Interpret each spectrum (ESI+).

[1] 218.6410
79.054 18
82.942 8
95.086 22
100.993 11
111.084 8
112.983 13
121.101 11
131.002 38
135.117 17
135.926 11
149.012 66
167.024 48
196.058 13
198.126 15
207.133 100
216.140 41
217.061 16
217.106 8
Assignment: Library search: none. No confident formula. Retention 571 s.

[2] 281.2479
81.070 16 C6H9+
83.086 19 C6H11+
95.086 41 C7H11+
97.099 48
111.117 35 C8H15+
119.085 12 C9H11+
123.080 11 C8H11O+
151.147 12 C11H19+
153.167 12
161.132 20
167.142 14 C11H19O+
193.162 33
197.154 17 C12H21O2+
207.173 19 C14H23O+
245.227 13 C18H29+
263.236 100 C18H31O+
264.239 19
281.247 54 C18H33O2+ precursor
Assignment: Ion formula C18H33O2+; adduct and structure open. Estimated probability 1.00. Retention 572 s.

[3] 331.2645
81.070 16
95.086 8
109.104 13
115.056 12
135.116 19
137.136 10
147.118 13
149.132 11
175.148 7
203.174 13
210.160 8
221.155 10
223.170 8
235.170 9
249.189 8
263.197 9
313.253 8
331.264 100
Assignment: Ion formula C22H35O2+; adduct and structure open. Retention 578 s.

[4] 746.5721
184.073 100 C5H15NO4P+
185.079 6
387.286 5
601.517 8 C39H69O4+
602.526 14 C35H73NO4P+
603.531 5
746.582 35
Assignment: Likely formula C41H80NO8P ([M+H]+, ion C41H81NO8P+). Class: Glycerophospholipids. Estimated probability 0.98. Retention 583 s.

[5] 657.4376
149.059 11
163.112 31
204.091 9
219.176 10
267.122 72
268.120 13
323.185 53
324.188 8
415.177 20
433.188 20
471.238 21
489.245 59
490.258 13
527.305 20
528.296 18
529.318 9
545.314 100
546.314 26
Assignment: Ion formula C39H61O8+; adduct and structure open. This scan alone may not settle the call. Retention 585 s.

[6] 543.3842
95.085 8 C7H11+
114.035 8
120.048 11 C4H10NOS+
132.049 11
149.074 20 C5H13N2OS+
151.070 8
265.254 8
294.281 10
336.291 26 C21H38NO2+
337.298 8
403.301 9 C21H43N2O3S+
413.163 6
413.321 100 C23H45N2O2S+
414.331 13 C28H46S+•
507.491 11
525.373 46 C29H53N2O4S+
526.373 8
543.384 10 C29H55N2O5S+ precursor
Assignment: Best ion formula, uncertain: C29H55N2O5S+. This scan alone may not settle the call. Estimated probability 0.77. Retention 586 s.

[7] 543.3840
123.114 5
149.073 27
265.255 6
265.278 5
294.282 7
336.289 16 C21H38NO2+
340.219 5
368.267 5
413.318 100
414.319 13
415.323 11
480.814 6
507.497 8
509.925 5
525.284 7
525.374 43 C29H53N2O4S+
533.464 5
543.388 10 C29H55N2O5S+ precursor
Assignment: Best ion formula, uncertain: C29H55N2O5S+. This scan alone may not settle the call. Estimated probability 0.77. Retention 588 s.

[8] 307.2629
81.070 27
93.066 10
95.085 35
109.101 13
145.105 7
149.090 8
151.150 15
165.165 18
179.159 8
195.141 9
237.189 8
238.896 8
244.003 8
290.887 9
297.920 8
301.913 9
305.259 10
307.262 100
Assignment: Ion formula C20H35O2+; adduct and structure open. Retention 591 s.

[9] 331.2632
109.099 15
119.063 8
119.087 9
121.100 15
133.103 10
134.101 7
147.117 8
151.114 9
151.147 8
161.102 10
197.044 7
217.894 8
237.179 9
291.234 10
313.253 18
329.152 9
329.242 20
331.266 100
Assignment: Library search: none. No confident formula. Precursor loses H2O to 313.253. By mass alone: 151.147 C11H19+, 147.117 C11H15+. Retention 591 s.

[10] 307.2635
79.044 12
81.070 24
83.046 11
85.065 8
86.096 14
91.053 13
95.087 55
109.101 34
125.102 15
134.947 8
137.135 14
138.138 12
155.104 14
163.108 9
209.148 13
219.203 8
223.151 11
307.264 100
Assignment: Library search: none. No confident formula. By mass alone: 109.101 C8H13+, 86.096 C5H12N+, 85.065 C5H9O+, 81.070 C6H9+. Commonly read as 86.096 (leucine or isoleucine immonium), though other structures fit. Retention 592 s.

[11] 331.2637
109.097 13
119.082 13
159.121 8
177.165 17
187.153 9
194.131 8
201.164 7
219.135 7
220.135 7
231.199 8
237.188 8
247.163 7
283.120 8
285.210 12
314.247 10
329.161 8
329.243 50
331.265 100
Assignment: Best ion formula, uncertain: C22H35O2+. Retention 592 s.

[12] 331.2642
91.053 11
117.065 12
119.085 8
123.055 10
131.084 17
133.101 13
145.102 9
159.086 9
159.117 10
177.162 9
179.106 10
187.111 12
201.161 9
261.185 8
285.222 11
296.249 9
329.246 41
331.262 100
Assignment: Ion formula C22H35O2+; adduct and structure open. Retention 593 s.

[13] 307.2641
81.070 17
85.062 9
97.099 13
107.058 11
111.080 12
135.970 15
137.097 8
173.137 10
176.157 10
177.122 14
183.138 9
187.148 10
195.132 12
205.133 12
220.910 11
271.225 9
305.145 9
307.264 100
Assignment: Best ion formula, uncertain: C20H35O2+. Retention 594 s.

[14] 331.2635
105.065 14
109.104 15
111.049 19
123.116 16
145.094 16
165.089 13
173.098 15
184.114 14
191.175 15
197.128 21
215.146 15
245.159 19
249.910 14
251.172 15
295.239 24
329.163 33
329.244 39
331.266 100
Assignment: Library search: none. No confident formula. By mass alone: 123.116 C9H15+. Retention 595 s.

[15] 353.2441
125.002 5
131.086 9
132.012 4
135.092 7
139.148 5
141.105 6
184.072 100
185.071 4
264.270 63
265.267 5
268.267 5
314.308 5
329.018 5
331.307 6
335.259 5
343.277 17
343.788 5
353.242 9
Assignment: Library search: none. No confident formula. By mass alone: 139.148 C10H19+, 131.086 C10H11+. Retention 596 s.

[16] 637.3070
147.117 3 C11H15+
239.043 2 C4H17O7P2+
337.025 16
393.086 14 C15H23O8P2+
469.120 2
525.178 7 C25H35O8P2+
526.184 3
581.242 38 C29H43O8P2+
582.242 13
637.307 100 C33H51O8P2+ precursor
Assignment: Best ion formula, uncertain: C33H51O8P2+. Estimated probability 0.58. Retention 596 s.
Ranked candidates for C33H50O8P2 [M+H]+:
CC(C)(C)c1ccc(OP2(=O)OCC3(CO2)COP(=O)(Oc2ccc(C(C)(C)C)cc2C(C)(C)C)OC3)c(C(C)(C)C)c1: 0.28
something else: 0.72

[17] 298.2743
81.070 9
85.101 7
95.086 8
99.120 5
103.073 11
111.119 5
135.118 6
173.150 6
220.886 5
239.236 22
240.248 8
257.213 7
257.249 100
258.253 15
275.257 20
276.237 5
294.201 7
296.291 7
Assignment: Ion formula C18H36NO2+; adduct and structure open. Retention 600 s.

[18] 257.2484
83.049 3 C5H7O+
85.102 9 C6H13+
89.059 13
95.085 5 C7H11+
97.094 2
106.067 2
109.102 4
111.077 2
125.096 4 C8H13O+
131.106 3 C7H15O2+
135.121 2
139.112 6 C9H15O+
159.138 2 C9H19O2+
163.146 4
191.168 2
192.915 2
205.181 3
257.248 100 C16H33O2+ precursor
Assignment: Likely formula C16H32O2 ([M+H]+, ion C16H33O2+). Class: Fatty Acyls. Estimated probability 0.90. Retention 601 s.
Ranked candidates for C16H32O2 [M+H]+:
Methyl pentadecanoate, CCCCCCCCCCCCCCC(=O)OC: 0.05
9,13-dimethyltetradecanoic acid, CC(C)CCCC(C)CCCCCCCC(=O)O: 0.04
Palmitic acid, CCCCCCCCCCCCCCCC(=O)O: 0.03
something else: 0.88

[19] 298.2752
78.975 5
81.069 6 C6H9+
103.075 4 C5H11O2+
123.117 6 C9H15+
239.238 29 C16H31O+
240.241 6
257.247 100 C16H33O2+
258.250 26
275.220 5
275.259 36
Assignment: Ion formula C18H36NO2+; adduct and structure open. This scan alone may not settle the call. Estimated probability 0.94. Retention 601 s.

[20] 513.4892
83.086 11 C6H11+
90.052 9
101.094 9
113.138 11
178.055 9
196.910 12
221.235 21
239.237 100 C16H31O+
247.136 15
257.247 50 C16H33O2+
270.272 10
275.254 15
276.274 10
380.246 10
436.324 11
480.153 11
511.317 10
511.409 10
Assignment: Best ion formula, uncertain: C32H65O4+. Estimated probability 0.80. Retention 604 s.

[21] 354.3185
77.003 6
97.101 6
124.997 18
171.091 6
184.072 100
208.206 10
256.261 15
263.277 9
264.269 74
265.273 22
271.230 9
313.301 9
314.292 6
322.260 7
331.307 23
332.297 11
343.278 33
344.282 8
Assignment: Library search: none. No confident formula. By mass alone: 97.101 C7H13+. Retention 609 s.

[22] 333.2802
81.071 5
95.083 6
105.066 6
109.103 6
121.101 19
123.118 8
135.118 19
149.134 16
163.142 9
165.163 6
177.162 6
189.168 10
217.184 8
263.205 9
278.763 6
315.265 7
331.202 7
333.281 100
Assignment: Best ion formula, uncertain: C22H37O2+. Retention 610 s.

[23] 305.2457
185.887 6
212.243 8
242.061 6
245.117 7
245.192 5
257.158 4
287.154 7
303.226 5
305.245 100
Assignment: Ion formula C18H34NaO2+; adduct and structure open. Another ion of the same compound would help confirm this. Retention 612 s.

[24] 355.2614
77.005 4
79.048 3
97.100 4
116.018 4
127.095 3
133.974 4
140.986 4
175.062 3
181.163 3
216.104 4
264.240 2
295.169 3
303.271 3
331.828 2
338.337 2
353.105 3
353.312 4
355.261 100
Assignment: Best ion formula, uncertain: C22H36NaO2+. Another ion of the same compound would help confirm this. Retention 613 s.

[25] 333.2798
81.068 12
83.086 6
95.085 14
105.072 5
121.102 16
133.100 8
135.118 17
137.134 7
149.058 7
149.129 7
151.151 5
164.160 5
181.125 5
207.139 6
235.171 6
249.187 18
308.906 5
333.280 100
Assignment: Best ion formula, uncertain: C22H37O2+. Retention 613 s.

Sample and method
Organism or sample type: Mus musculus
Instrument: maXis
Material: fetal intestine
Treatment: poly I:C, Streptococcus
Study: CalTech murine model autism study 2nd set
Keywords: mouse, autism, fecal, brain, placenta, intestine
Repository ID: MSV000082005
